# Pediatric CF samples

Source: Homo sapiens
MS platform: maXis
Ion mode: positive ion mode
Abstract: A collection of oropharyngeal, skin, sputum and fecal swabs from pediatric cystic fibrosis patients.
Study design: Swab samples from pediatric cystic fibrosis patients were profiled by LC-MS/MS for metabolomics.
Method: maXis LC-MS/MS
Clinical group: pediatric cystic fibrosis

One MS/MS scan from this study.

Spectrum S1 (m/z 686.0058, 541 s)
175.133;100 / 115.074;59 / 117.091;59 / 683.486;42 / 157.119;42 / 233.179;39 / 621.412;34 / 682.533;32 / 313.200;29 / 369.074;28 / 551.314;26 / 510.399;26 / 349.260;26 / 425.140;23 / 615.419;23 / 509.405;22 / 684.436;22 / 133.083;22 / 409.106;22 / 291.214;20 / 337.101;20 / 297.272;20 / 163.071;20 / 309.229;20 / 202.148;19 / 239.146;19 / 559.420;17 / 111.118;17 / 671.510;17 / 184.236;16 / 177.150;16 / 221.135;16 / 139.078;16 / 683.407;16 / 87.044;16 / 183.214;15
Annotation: Fragments with one fitting formula: 117.091 C6H13O2+, 87.044 C4H7O2+.
